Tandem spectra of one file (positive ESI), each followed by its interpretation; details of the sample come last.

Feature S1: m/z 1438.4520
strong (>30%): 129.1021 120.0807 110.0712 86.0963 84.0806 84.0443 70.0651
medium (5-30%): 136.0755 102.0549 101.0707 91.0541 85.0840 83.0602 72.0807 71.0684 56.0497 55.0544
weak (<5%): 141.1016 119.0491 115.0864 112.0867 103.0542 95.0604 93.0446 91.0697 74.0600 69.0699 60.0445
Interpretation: By mass alone: 136.0755 C8H10NO+, 129.1021 C6H13N2O+, 120.0807 C8H10N+, 110.0712 C5H8N3+, 102.0549 C4H8NO2+, 101.0707 C4H9N2O+, 91.0541 C7H7+, 86.0963 C5H12N+, 84.0806 C5H10N+, 84.0443 C4H6NO+, 83.0602 C4H7N2+, 72.0807 C4H10N+, 70.0651 C4H8N+, 56.0497 C3H6N+, 55.0544 C4H7+. Often a marker: 136.0755 (tyrosine immonium), 120.0807 (phenylalanine immonium), 110.0712 (histidine immonium); isomers are possible. Elutes at 5.0 min.

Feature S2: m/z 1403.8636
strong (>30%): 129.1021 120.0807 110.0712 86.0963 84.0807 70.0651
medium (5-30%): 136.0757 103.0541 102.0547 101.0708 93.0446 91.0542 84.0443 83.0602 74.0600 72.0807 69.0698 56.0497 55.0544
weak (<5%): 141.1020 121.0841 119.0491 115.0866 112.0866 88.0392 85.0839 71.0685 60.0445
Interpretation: By mass alone: 136.0757 C8H10NO+, 129.1021 C6H13N2O+, 120.0807 C8H10N+, 110.0712 C5H8N3+, 103.0541 C8H7+, 102.0547 C4H8NO2+, 101.0708 C4H9N2O+, 93.0446 C5H5N2+, 91.0542 C7H7+, 86.0963 C5H12N+, 84.0807 C5H10N+, 84.0443 C4H6NO+, 83.0602 C4H7N2+, 74.0600 C3H8NO+, 72.0807 C4H10N+, 70.0651 C4H8N+, 69.0698 C5H9+, 56.0497 C3H6N+, 55.0544 C4H7+. Often a marker: 136.0757 (tyrosine immonium), 120.0807 (phenylalanine immonium), 110.0712 (histidine immonium); isomers are possible. Elutes at 5.0 min.

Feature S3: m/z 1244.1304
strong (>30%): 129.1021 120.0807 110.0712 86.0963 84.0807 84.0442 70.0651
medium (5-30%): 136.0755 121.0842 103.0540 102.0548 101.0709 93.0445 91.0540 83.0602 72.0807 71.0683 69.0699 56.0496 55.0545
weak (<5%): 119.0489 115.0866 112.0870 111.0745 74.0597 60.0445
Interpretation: By mass alone: 136.0755 C8H10NO+, 129.1021 C6H13N2O+, 120.0807 C8H10N+, 110.0712 C5H8N3+, 103.0540 C8H7+, 102.0548 C4H8NO2+, 101.0709 C4H9N2O+, 93.0445 C5H5N2+, 91.0540 C7H7+, 86.0963 C5H12N+, 84.0807 C5H10N+, 84.0442 C4H6NO+, 83.0602 C4H7N2+, 72.0807 C4H10N+, 70.0651 C4H8N+, 69.0699 C5H9+, 56.0496 C3H6N+, 55.0545 C4H7+. Often a marker: 136.0755 (tyrosine immonium), 120.0807 (phenylalanine immonium), 110.0712 (histidine immonium); isomers are possible. Elutes at 5.0 min.

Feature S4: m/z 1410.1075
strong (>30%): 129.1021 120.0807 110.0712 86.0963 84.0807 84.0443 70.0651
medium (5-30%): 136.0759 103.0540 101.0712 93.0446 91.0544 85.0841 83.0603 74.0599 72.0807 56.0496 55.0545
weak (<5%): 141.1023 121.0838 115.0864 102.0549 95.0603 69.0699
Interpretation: By mass alone: 136.0759 C8H10NO+, 129.1021 C6H13N2O+, 120.0807 C8H10N+, 110.0712 C5H8N3+, 103.0540 C8H7+, 101.0712 C4H9N2O+, 93.0446 C5H5N2+, 91.0544 C7H7+, 86.0963 C5H12N+, 84.0807 C5H10N+, 84.0443 C4H6NO+, 83.0603 C4H7N2+, 74.0599 C3H8NO+, 72.0807 C4H10N+, 70.0651 C4H8N+, 56.0496 C3H6N+, 55.0545 C4H7+. Often a marker: 136.0759 (tyrosine immonium), 120.0807 (phenylalanine immonium), 110.0712 (histidine immonium); isomers are possible. Elutes at 5.0 min.

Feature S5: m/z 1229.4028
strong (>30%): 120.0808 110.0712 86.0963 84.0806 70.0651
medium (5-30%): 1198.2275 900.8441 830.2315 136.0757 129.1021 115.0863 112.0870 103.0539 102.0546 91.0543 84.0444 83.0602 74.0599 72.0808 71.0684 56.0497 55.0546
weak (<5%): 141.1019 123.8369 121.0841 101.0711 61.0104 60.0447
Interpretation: By mass alone: 136.0757 C8H10NO+, 129.1021 C6H13N2O+, 120.0808 C8H10N+, 115.0863 C5H11N2O+, 112.0870 C5H10N3+, 110.0712 C5H8N3+, 103.0539 C8H7+, 102.0546 C4H8NO2+, 91.0543 C7H7+, 86.0963 C5H12N+, 84.0806 C5H10N+, 84.0444 C4H6NO+, 83.0602 C4H7N2+, 74.0599 C3H8NO+, 72.0808 C4H10N+, 70.0651 C4H8N+, 56.0497 C3H6N+, 55.0546 C4H7+. Often a marker: 120.0808 (phenylalanine immonium), 110.0712 (histidine immonium), 86.0963 (leucine or isoleucine immonium); isomers are possible. Elutes at 5.0 min.

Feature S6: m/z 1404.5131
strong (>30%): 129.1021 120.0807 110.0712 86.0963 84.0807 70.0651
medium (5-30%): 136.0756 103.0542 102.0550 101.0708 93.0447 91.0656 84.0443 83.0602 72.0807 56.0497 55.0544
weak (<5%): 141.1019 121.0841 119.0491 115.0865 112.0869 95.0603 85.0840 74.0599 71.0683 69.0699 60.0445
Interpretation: By mass alone: 136.0756 C8H10NO+, 129.1021 C6H13N2O+, 120.0807 C8H10N+, 110.0712 C5H8N3+, 103.0542 C8H7+, 102.0550 C4H8NO2+, 101.0708 C4H9N2O+, 93.0447 C5H5N2+, 86.0963 C5H12N+, 84.0807 C5H10N+, 84.0443 C4H6NO+, 83.0602 C4H7N2+, 72.0807 C4H10N+, 70.0651 C4H8N+, 56.0497 C3H6N+, 55.0544 C4H7+. Often a marker: 136.0756 (tyrosine immonium), 120.0807 (phenylalanine immonium), 110.0712 (histidine immonium); isomers are possible. Elutes at 5.0 min.

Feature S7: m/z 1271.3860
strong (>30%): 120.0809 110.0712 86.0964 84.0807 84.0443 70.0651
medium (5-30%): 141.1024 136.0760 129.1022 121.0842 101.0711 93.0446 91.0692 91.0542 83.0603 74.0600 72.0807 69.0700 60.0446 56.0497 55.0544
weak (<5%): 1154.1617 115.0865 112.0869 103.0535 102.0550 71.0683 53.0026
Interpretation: By mass alone: 141.1024 C7H13N2O+, 136.0760 C8H10NO+, 129.1022 C6H13N2O+, 120.0809 C8H10N+, 110.0712 C5H8N3+, 101.0711 C4H9N2O+, 93.0446 C5H5N2+, 91.0542 C7H7+, 86.0964 C5H12N+, 84.0807 C5H10N+, 84.0443 C4H6NO+, 83.0603 C4H7N2+, 74.0600 C3H8NO+, 72.0807 C4H10N+, 70.0651 C4H8N+, 69.0700 C5H9+, 60.0446 C2H6NO+, 56.0497 C3H6N+, 55.0544 C4H7+. Often a marker: 120.0809 (phenylalanine immonium), 110.0712 (histidine immonium), 86.0964 (leucine or isoleucine immonium); isomers are possible. Elutes at 5.0 min.

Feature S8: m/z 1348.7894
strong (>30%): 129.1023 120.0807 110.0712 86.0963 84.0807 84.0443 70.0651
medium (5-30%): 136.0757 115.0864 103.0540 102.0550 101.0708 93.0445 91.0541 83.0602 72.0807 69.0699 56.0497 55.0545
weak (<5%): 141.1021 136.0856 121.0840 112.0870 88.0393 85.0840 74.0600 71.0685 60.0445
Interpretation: By mass alone: 136.0757 C8H10NO+, 129.1023 C6H13N2O+, 120.0807 C8H10N+, 115.0864 C5H11N2O+, 110.0712 C5H8N3+, 103.0540 C8H7+, 102.0550 C4H8NO2+, 101.0708 C4H9N2O+, 93.0445 C5H5N2+, 91.0541 C7H7+, 86.0963 C5H12N+, 84.0807 C5H10N+, 84.0443 C4H6NO+, 83.0602 C4H7N2+, 72.0807 C4H10N+, 70.0651 C4H8N+, 69.0699 C5H9+, 56.0497 C3H6N+, 55.0545 C4H7+. Often a marker: 136.0757 (tyrosine immonium), 120.0807 (phenylalanine immonium), 110.0712 (histidine immonium); isomers are possible. Elutes at 5.0 min.

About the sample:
Organism or sample type: Mus musculus
Instrument: Q Exactive
Material: blood serum
Extract: 70% methanol
Genotype: wild type
Project: BAAT knockout mouse metabolome
Repository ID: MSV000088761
